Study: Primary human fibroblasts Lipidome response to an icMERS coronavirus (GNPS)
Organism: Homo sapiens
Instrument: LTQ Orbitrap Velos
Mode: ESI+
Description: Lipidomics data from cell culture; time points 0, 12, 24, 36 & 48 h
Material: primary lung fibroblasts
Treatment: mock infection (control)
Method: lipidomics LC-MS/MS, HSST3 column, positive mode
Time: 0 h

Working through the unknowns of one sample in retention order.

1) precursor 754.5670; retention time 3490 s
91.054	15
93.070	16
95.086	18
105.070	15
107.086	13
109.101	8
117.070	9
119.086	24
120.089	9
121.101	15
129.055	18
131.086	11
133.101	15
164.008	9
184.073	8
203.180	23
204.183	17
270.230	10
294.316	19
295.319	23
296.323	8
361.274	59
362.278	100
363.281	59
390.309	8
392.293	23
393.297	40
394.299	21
By mass alone: 133.101 C10H13+, 131.086 C10H11+, 121.101 C9H13+, 119.086 C9H11+, 117.070 C9H9+, 109.101 C8H13+, 107.086 C8H11+, 105.070 C8H9+, 95.086 C7H11+, 93.070 C7H9+, 91.054 C7H7+. Formula: undetermined. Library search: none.

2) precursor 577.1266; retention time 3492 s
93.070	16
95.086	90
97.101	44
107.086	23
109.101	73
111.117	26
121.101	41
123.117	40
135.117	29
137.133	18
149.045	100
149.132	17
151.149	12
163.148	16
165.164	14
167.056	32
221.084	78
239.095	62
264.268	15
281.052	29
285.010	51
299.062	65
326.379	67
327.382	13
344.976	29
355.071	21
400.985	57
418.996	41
By mass alone: 165.164 C12H21+, 163.148 C12H19+, 151.149 C11H19+, 149.132 C11H17+, 137.133 C10H17+, 135.117 C10H15+, 123.117 C9H15+, 121.101 C9H13+, 111.117 C8H15+, 109.101 C8H13+, 107.086 C8H11+, 97.101 C7H13+, 95.086 C7H11+, 93.070 C7H9+. Formula: undetermined. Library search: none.

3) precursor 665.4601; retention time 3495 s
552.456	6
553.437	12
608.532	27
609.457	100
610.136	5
Tentative composition C42H64O4P+. What was isolated is the M+2 isotope of that ion.

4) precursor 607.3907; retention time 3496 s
383.141	19 <C22H24O4P+>
439.204	67 <C26H32O4P+ (C12H24 lost)>
495.266	100 <C30H40O4P+ (C8H16 lost)>
551.329	7 <C34H48O4P+ (C4H8 lost)>
Likely formula C38H55O4P ([M+H]+, ion C38H56O4P+).
Chance of each structure for C38H55O4P [M+H]+: CC(C)(C)c1ccc(OP(=O)(Oc2ccc(C(C)(C)C)cc2C(C)(C)C)Oc2ccc(C(C)(C)C)cc2C(C)(C)C)cc1 (in silico), p=0.16; (2-tert-butylphenyl) bis(2,4-ditert-butylphenyl) phosphate, CC(C)(C)c1ccc(OP(=O)(Oc2ccccc2C(C)(C)C)Oc2ccc(C(C)(C)C)cc2C(C)(C)C)c(C(C)(C)C)c1, p=0.04; something else, p=0.80

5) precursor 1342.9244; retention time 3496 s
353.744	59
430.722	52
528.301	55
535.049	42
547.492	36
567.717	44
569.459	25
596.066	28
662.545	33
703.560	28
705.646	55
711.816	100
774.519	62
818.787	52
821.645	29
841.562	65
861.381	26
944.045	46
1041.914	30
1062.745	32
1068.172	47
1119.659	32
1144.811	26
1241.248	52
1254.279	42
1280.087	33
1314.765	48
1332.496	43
Tentative composition C84H130NO8P2+. This ion alone may not settle the call. Some main peaks are unassigned, so the spectrum may be mixed.

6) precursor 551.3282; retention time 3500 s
383.141	23 <C22H24O4P+ (C12H24 lost)>
439.204	76 <C26H32O4P+ (C8H16 lost)>
495.266	100 <C30H40O4P+ (C4H8 lost)>
551.329	4 <precursor>
Likely formula C34H47O4P ([M+H]+, ion C34H48O4P+).
Chance of each structure for C34H47O4P [M+H]+: bis(2,4-ditert-butylphenyl) phenyl phosphate, CC(C)(C)c1ccc(OP(=O)(Oc2ccccc2)Oc2ccc(C(C)(C)C)cc2C(C)(C)C)c(C(C)(C)C)c1, p=0.26; CC(C)(C)c1ccc(OP(=O)(Oc2ccc(C(C)(C)C)cc2)Oc2ccc(C(C)(C)C)cc2C(C)(C)C)cc1 (in silico), p=0.03; something else, p=0.71

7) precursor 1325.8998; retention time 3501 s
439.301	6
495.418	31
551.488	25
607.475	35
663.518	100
The ion is C84H127O8P2+. This ion alone may not settle the call. Some main peaks are unassigned, so the spectrum may be mixed.

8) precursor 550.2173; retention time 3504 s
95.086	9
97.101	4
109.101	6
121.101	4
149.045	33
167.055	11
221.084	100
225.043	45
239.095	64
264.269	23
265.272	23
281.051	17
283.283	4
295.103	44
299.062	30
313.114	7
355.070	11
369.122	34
By mass alone: 109.101 C8H13+, 95.086 C7H11+. Formula: undetermined. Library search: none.

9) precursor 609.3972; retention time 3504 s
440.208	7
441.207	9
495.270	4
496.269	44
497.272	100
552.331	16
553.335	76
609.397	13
Tentative composition C38H56O4P+. What was isolated is the M+2 isotope of that ion.

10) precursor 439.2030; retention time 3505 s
327.079	100 <C18H16O4P+ (C8H16 lost)>
328.083	14
383.142	94 <C22H24O4P+ (C4H8 lost)>
384.146	17
439.205	34 <precursor>
Likely formula C26H31O4P ([M+H]+, ion C26H32O4P+).
Chance of each structure for C26H31O4P [M+H]+: bis(4-tert-butylphenyl) phenyl phosphate, CC(C)(C)c1ccc(OP(=O)(Oc2ccccc2)Oc2ccc(C(C)(C)C)cc2)cc1, p=0.30; bis(2-tert-butylphenyl) phenyl phosphate, CC(C)(C)c1ccccc1OP(=O)(Oc1ccccc1)Oc1ccccc1C(C)(C)C, p=0.12; (2,4-ditert-butylphenyl) diphenyl phosphate, CC(C)(C)c1ccc(OP(=O)(Oc2ccccc2)Oc2ccccc2)c(C(C)(C)C)c1, p=0.03; something else, p=0.55

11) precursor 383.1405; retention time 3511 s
327.079	100 <C18H16O4P+ (C4H8 lost)>
328.083	15
383.142	21 <precursor>
Likely formula C22H23O4P ([M+H]+, ion C22H24O4P+). A better scan would help confirm this.
Chance of each structure for C22H23O4P [M+H]+: (2-tert-butylphenyl) diphenyl phosphate, CC(C)(C)c1ccccc1OP(=O)(Oc1ccccc1)Oc1ccccc1, p=0.25; (4-tert-butylphenyl) diphenyl phosphate, CC(C)(C)c1ccc(OP(=O)(Oc2ccccc2)Oc2ccccc2)cc1, p=0.18; something else, p=0.57

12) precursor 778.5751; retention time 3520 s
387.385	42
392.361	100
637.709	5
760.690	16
The ion is C45H81NO7P+. A better scan would help confirm this.

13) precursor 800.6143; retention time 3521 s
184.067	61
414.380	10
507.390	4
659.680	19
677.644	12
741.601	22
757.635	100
Tentative composition C45H87NO8P+. A better scan would help confirm this. Some main peaks are unassigned, so the spectrum may be mixed.

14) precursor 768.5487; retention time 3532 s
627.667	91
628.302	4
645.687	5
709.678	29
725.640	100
The ion is C41H80NNaO8P+. A better scan would help confirm this. Some main peaks are unassigned, so the spectrum may be mixed.

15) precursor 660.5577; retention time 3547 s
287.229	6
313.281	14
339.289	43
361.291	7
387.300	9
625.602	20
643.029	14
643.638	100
Tentative composition C41H74NO5+. A better scan would help confirm this. Some main peaks are unassigned, so the spectrum may be mixed.

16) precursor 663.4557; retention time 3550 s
439.204	13 <C26H32O4P+>
495.266	100 <C30H40O4P+ (C12H24 lost)>
551.329	78 <C34H48O4P+ (C8H16 lost)>
607.392	22 <C38H56O4P+ (C4H8 lost)>
[M+H]+ of C42H63O4P; probably Tris(2,4-di-tert-butylphenyl)phosphate, CC(C)(C)c1ccc(OP(=O)(Oc2ccc(C(C)(C)C)cc2C(C)(C)C)Oc2ccc(C(C)(C)C)cc2C(C)(C)C)c(C(C)(C)C)c1 or a near isomer. Likely class: Organic phosphoric acids and derivatives.
Chance of each structure for C42H63O4P [M+H]+: Tris(2,4-di-tert-butylphenyl)phosphate, CC(C)(C)c1ccc(OP(=O)(Oc2ccc(C(C)(C)C)cc2C(C)(C)C)Oc2ccc(C(C)(C)C)cc2C(C)(C)C)c(C(C)(C)C)c1, p=0.40; tris(3,5-ditert-butylphenyl) phosphate, CC(C)(C)c1cc(OP(=O)(Oc2cc(C(C)(C)C)cc(C(C)(C)C)c2)Oc2cc(C(C)(C)C)cc(C(C)(C)C)c2)cc(C(C)(C)C)c1, p=0.04; something else, p=0.56

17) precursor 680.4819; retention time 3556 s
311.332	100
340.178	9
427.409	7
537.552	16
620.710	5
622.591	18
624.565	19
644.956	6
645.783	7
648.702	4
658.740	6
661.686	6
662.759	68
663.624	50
Tentative composition C42H67NO4P+. This ion alone may not settle the call.

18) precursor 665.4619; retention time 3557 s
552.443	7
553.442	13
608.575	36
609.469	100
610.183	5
Tentative composition C42H64O4P+. What was isolated is the M+2 isotope of that ion.

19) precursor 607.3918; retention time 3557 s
93.070	7 <C7H9+>
95.086	78 <C7H11+>
96.089	21
97.101	42 <C7H13+>
98.105	10
107.086	8 <C8H11+>
109.101	53 <C8H13+>
110.105	16
111.117	29 <C8H15+>
112.120	11
121.101	24 <C9H13+>
122.105	8
123.117	28 <C9H15+>
124.120	10
135.117	26 <C10H15+>
136.120	11
137.132	15 <C10H17+>
149.132	13 <C11H17+>
151.148	8 <C11H19+>
247.242	13 <C18H31+>
248.245	10
265.253	33 <C18H33O+>
266.256	33
267.269	15 <C18H35O+>
268.272	16
439.205	10 <C26H32O4P+ (C12H24 lost)>
495.265	100 <C30H40O4P+ (C8H16 lost)>
551.328	50 <C34H48O4P+ (C4H8 lost)>
Likely formula C38H55O4P ([M+H]+, ion C38H56O4P+).
Chance of each structure for C38H55O4P [M+H]+: CC(C)(C)c1ccc(OP(=O)(Oc2ccc(C(C)(C)C)cc2C(C)(C)C)Oc2ccc(C(C)(C)C)cc2C(C)(C)C)cc1 (in silico), p=0.15; (2-tert-butylphenyl) bis(2,4-ditert-butylphenyl) phosphate, CC(C)(C)c1ccc(OP(=O)(Oc2ccccc2C(C)(C)C)Oc2ccc(C(C)(C)C)cc2C(C)(C)C)c(C(C)(C)C)c1, p=0.06; something else, p=0.79
